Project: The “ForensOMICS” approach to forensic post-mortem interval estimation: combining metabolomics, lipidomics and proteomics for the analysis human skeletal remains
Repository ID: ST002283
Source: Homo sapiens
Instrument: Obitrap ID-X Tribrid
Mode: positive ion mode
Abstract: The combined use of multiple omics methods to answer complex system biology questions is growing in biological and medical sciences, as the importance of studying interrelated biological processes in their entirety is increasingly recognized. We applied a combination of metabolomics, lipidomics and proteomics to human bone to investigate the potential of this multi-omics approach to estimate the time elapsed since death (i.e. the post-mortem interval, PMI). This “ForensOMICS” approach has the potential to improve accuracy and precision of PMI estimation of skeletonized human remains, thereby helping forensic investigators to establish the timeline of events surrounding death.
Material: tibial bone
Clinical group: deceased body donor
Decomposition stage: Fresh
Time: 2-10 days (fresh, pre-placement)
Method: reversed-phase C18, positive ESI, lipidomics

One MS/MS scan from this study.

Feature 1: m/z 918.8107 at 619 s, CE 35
573.4885 : 1.00 C37H65O4+
575.5035 : 0.92 C37H67O4+
601.5196 : 0.62 C39H69O4+
589.5202 : 0.44 C38H69O4+
599.5040 : 0.42
855.7443 : 0.35 C55H99O6+ (C2H9NO lost)
95.0855 : 0.35 C7H11+
293.2121 : 0.31 C18H29O3+
883.7634 : 0.28
619.4947 : 0.25 C38H67O6+
Which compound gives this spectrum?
Ion C57H108NO7+, likely [M+NH4]+ of C57H104O7; structure open. This scan alone may not settle the call. Estimated probability 0.80.
